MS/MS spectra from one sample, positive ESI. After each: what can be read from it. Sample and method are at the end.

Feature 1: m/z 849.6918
• 95.0852	11 (C7H11+)
• 109.1009	10 (C8H13+)
• 121.1009	5 (C9H13+)
• 123.1168	7 (C9H15+)
• 211.2053	6 (C14H27O+)
• 263.2368	11 (C18H31O+)
• 303.2291	7 (C18H32NaO2+)
• 545.4565	21 (C35H61O4+)
• 547.4712	113 (C35H63O4+)
• 549.4868	26 (C35H65O4+)
• 567.4379	23
• 569.4536	130
• 571.4698	31
• 573.4877	16 (C37H65O4+)
• 593.4525	11 (C37H62NaO4+)
• 595.4706	21
• 599.5024	68 (C39H67O4+)
• 621.4850	99 (C39H66NaO4+)
• 849.6923	999 (precursor)
Best ion formula, uncertain: C53H94NaO6+. Eluted at 26.7 min.

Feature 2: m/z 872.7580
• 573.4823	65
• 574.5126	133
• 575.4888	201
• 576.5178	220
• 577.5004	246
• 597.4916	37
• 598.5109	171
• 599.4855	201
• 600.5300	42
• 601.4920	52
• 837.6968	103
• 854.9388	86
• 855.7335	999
Best ion formula, uncertain: C55H100NO6+. What was isolated is the M+2 isotope of that ion. Eluted at 26.9 min.

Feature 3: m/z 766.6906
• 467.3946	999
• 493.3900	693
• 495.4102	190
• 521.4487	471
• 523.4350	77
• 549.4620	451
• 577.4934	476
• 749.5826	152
Best ion formula, uncertain: C47H92NO6+. Some main peaks are unassigned, so the spectrum may be mixed. Eluted at 26.5 min.

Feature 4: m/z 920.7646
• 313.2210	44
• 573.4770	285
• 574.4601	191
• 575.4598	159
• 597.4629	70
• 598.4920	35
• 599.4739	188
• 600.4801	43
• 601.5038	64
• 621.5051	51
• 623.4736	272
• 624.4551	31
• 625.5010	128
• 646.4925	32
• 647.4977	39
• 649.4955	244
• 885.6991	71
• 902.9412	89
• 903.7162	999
Best ion formula, uncertain: C59H102NO6+. This scan alone may not settle the call. Some main peaks are unassigned, so the spectrum may be mixed. Eluted at 26.5 min.

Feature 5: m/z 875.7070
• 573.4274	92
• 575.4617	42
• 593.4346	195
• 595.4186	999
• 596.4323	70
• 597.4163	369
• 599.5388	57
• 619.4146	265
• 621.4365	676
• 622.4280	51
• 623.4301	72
The ion is C55H96NaO6+. This scan alone may not settle the call. Eluted at 26.8 min.

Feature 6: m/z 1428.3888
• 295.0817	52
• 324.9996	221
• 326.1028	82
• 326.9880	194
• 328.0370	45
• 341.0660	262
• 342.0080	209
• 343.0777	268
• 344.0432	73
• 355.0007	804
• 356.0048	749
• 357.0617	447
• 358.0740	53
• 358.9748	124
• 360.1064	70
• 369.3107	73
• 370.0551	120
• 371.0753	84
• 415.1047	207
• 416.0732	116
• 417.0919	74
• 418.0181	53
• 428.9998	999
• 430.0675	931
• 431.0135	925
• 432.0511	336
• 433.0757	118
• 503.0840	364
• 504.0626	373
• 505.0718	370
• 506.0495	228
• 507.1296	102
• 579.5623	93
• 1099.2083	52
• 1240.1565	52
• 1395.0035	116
Reads as siloxane background ion. This scan alone may not settle the call. Eluted at 26.6 min.

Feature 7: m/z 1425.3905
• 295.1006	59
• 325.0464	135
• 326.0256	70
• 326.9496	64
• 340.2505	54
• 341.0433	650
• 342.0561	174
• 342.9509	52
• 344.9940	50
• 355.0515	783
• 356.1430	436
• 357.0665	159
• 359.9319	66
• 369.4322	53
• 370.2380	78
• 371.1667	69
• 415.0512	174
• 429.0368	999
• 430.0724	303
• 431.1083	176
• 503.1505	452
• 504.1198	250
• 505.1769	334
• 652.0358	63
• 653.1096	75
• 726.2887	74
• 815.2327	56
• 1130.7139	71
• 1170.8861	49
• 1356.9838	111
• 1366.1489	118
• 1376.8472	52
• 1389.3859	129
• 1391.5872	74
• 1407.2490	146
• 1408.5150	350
Reads as siloxane background ion. This scan alone may not settle the call. Eluted at 26.8 min.

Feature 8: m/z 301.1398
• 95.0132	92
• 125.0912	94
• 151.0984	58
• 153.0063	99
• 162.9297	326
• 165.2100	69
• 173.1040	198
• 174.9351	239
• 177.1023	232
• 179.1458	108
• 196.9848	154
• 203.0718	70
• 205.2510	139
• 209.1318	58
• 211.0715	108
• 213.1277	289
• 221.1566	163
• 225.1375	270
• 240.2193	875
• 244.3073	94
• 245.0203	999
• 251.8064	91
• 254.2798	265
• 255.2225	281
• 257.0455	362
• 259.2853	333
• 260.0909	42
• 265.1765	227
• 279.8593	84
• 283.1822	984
Best ion formula, uncertain: C16H22NaO4+. This scan alone may not settle the call. Eluted at 26.4 min.

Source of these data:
Organism: Homo sapiens
Mass spectrometer: LTQ Velos ETD
Material: blood plasma
Clinical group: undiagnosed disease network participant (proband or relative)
Method: LC-MS/MS lipidomics positive mode
Dataset: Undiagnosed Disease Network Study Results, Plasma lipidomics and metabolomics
